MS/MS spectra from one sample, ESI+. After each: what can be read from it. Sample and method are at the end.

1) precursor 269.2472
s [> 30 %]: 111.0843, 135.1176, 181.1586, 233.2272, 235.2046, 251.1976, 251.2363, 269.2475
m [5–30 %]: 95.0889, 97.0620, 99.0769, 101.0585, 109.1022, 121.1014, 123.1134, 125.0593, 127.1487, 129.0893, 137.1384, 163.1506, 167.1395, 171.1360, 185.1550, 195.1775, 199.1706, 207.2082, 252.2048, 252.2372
Tentatively the lipid FA 17:1 (C17H32O2, [M+H]+). Eluted at 371 s.

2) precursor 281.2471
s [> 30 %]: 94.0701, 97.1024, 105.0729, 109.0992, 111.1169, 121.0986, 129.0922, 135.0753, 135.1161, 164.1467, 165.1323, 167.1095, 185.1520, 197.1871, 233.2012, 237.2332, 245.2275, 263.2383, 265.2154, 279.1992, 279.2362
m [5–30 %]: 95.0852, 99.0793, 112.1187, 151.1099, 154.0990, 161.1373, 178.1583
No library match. Formula candidates: C18H33O2+ (40% of fragment height). Assuming C18H33O2+: fragment formulas: 265.2154 C17H29O2+, 263.2383 C18H31O+, 245.2275 C18H29+, 185.1520 C11H21O2+, 135.1161 C10H15+, 111.1169 C8H15+, 99.0793 C6H11O+, 97.1024 C7H13+, 95.0852 C7H11+. Precursor loses H2O to 263.2383, 2 H2O to 245.2275. Eluted at 373 s.

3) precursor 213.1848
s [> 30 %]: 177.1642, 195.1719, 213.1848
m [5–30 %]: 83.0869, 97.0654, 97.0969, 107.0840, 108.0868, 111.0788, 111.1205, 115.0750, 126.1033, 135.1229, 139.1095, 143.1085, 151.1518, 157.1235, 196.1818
Ion formula C13H25O2+; adduct and structure open. This scan alone may not settle the call. Eluted at 373 s.

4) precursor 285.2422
s [> 30 %]: 267.2316 [C17H31O2+ (loss of H2O)], 285.2409 [C17H33O3+ precursor]
m [5–30 %]: 95.0872, 97.1014 [C7H13+], 125.1305, 175.1472, 179.1403, 239.2376 [C16H31O+ (loss of CH2O2)], 249.2229 [C17H29O+ (loss of 2 H2O)], 268.2339
w [≤ 5 %]: 83.0877, 107.0873, 111.1144, 137.1008, 139.1527, 161.1321, 165.1658, 171.1377 [C10H19O2+], 185.1551, 197.1505, 207.2035, 211.1693 [C13H23O2+ (loss of C4H10O)], 217.1971, 226.1952, 229.1805 [C13H25O3+ (loss of C4H8)], 231.2121 [C17H27+ (loss of 3 H2O)], 265.2087, 283.2267
Likely formula C17H32O3 ([M+H]+, ion C17H33O3+). Eluted at 375 s.
Structure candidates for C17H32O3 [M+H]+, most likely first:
4-oxoheptadecanoic acid, CCCCCCCCCCCCCC(=O)CCC(=O)O: 10%
9-Keto heptadecylic acid, CCCCCCCCC(=O)CCCCCCCC(=O)O: 3%
something else: 87%

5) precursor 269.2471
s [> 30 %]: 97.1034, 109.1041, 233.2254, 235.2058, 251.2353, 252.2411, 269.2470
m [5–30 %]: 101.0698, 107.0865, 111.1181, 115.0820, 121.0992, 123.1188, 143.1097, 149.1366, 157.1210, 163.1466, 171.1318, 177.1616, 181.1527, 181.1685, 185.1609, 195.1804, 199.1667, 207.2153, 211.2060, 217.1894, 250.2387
Ion formula C17H33O2+; adduct and structure open. Much of the strong signal is not assigned to this ion. Eluted at 375 s.

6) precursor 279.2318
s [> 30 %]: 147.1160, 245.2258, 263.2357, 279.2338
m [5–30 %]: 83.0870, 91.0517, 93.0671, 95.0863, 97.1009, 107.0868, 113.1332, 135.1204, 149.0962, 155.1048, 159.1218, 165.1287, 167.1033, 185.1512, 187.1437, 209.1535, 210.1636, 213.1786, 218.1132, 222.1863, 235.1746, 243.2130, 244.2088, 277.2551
Ion formula C18H31O2+; adduct and structure open. Eluted at 375 s.

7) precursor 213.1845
s [> 30 %]: 177.1640 [C13H21+ (loss of 2 H2O)], 195.1746 [C13H23O+ (loss of H2O)], 213.1848 [C13H25O2+ precursor]
m [5–30 %]: 95.0835, 97.1021 [C7H13+], 125.0972 [C8H13O+ (loss of C5H12O)], 138.1297, 139.1070, 151.1429, 157.1241, 196.1730
Likely formula C13H24O2 ([M+H]+, ion C13H25O2+). Likely class: Lactones. Eluted at 375 s.
Structure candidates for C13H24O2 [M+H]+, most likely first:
delta-Tridecalactone, CCCCCCCCC1CCCC(=O)O1: 6%
8-hexyloxocan-2-one, CCCCCCC1CCCCCC(=O)O1: 5%
5-nonyloxolan-2-one, CCCCCCCCCC1CCC(=O)O1: 4%
6-hexyl-5,5-dimethyloxan-2-one, CCCCCCC1OC(=O)CCC1(C)C: 3%
something else: 82%

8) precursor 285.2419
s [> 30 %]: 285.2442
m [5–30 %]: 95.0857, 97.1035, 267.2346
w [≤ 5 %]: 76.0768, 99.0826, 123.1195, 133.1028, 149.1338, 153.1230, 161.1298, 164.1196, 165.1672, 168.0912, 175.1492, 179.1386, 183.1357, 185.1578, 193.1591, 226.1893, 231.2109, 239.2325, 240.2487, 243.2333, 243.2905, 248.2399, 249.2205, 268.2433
Ion formula C17H33O3+; adduct and structure open. Eluted at 376 s.

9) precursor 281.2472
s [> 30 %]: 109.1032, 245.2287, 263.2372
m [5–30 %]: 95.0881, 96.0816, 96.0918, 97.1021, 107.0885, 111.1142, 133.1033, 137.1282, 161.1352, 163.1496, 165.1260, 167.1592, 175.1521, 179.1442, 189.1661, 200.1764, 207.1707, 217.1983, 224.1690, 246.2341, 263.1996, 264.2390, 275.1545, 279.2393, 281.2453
Ion formula C18H33O2+; adduct and structure open. Eluted at 376 s.

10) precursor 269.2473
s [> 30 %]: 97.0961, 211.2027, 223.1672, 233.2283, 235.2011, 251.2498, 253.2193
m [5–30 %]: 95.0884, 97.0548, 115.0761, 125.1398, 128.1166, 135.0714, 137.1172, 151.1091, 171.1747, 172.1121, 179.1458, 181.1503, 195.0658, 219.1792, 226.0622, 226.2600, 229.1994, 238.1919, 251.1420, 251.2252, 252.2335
Ion formula probably C17H33O2+. Much of the strong signal is not assigned to this ion. Eluted at 378 s.

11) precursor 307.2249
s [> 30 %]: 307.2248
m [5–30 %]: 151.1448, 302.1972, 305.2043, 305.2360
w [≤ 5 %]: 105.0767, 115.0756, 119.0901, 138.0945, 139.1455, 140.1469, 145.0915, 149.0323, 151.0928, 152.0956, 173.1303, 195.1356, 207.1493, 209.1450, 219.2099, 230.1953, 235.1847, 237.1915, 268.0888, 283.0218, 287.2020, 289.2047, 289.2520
Ion formula probably C19H31O3+. This scan alone may not settle the call. Eluted at 378 s.

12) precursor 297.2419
s [> 30 %]: 279.2312 [C18H31O2+ (loss of H2O)], 297.2382
m [5–30 %]: 93.0718, 95.0819, 99.0816, 113.0961 [C7H13O+], 147.1158 [C11H15+], 163.1493, 165.1237, 181.1588 [C12H21O+], 186.2196, 243.2080, 261.2232, 280.2360
w [≤ 5 %]: 177.1612, 277.2123, 295.2107
Likely formula C18H32O3 ([M+H]+, ion C18H33O3+). This scan alone may not settle the call. Eluted at 379 s.

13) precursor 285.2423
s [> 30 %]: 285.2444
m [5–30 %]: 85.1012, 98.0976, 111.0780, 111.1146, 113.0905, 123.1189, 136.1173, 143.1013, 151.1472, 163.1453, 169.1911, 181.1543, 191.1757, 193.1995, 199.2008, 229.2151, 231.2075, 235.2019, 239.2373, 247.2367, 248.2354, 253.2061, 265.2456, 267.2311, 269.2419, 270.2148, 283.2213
Ion formula C17H33O3+; adduct and structure open. Eluted at 380 s.

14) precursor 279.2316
s [> 30 %]: 279.2319 [C18H31O2+ precursor]
m [5–30 %]: 93.0692 [C7H9+], 95.0860 [C7H11+], 107.0843 [C8H11+], 109.1002 [C8H13+], 135.0810 [C9H11O+], 149.0243, 149.0971 [C10H13O+], 153.0912 [C9H13O2+], 167.1086, 181.1245, 205.0865, 219.2109 [C16H27+ (loss of C2H4O2)], 243.2101 [C18H27+ (loss of 2 H2O)], 261.2227 [C18H29O+ (loss of H2O)], 262.2259
w [≤ 5 %]: 111.1164 [C8H15+], 113.0975, 121.1019 [C9H13+], 137.1354, 139.0768, 149.1322 [C11H17+], 161.1295, 163.1076, 191.1457, 205.1611, 206.0888, 263.2390
Ion formula C18H31O2+; adduct and structure open. Eluted at 382 s.

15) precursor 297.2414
s [> 30 %]: 279.2323 [C18H31O2+ (loss of H2O)], 297.2450 [C18H33O3+ precursor]
m [5–30 %]: 95.0868, 109.1021 [C8H13+], 169.1180, 181.1573 [C12H21O+], 261.2179, 277.2220, 278.2163, 280.2345, 295.2230
w [≤ 5 %]: 173.1308, 262.2227, 281.2360
Likely formula C18H32O3 ([M+H]+, ion C18H33O3+). Eluted at 382 s.

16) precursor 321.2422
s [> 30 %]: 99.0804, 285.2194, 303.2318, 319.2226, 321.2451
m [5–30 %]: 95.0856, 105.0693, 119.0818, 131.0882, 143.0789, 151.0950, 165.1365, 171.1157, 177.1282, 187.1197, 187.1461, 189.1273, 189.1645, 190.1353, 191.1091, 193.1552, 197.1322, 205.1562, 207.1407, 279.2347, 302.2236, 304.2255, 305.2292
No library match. No formula scored well. Precursor loses H2O to 303.2318, 2 H2O to 285.2194. By mass alone: 95.0856 C7H11+. Eluted at 382 s.

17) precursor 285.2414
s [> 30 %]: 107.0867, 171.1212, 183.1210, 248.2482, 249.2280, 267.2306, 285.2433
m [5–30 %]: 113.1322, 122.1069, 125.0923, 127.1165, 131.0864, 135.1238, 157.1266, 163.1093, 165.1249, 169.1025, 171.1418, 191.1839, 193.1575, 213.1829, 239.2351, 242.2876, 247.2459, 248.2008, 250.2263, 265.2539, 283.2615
Ion formula C17H33O3+; adduct and structure open. Much of the strong signal is not assigned to this ion. Eluted at 382 s.

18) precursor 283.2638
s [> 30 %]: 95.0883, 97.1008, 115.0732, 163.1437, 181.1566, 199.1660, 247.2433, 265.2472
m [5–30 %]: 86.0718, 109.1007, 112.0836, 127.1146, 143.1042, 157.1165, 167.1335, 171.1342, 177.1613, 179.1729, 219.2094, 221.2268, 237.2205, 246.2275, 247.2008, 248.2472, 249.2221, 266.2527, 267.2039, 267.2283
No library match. No formula scored well. Precursor loses 2 H2O to 247.2433, C2H6O to 237.2205. By mass alone: 109.1007 C8H13+, 97.1008 C7H13+. Eluted at 383 s.

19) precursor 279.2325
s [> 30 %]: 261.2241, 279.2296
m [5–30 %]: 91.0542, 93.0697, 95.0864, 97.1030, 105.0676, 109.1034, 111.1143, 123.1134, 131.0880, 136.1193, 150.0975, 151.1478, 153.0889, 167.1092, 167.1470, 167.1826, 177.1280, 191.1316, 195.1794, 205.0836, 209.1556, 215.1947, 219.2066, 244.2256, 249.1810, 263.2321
Ion formula probably C18H31O2+. Eluted at 383 s.

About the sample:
Sample origin: Homo sapiens
Acquired on: maXis
Preparation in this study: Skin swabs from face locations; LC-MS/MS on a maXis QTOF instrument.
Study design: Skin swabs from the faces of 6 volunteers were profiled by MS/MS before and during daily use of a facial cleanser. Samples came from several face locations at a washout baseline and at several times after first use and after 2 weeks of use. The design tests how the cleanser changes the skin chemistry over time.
Time: day 14, 88 hours after use
Material: facial skin swab
Treatment: Colgate facial cleanser
Project: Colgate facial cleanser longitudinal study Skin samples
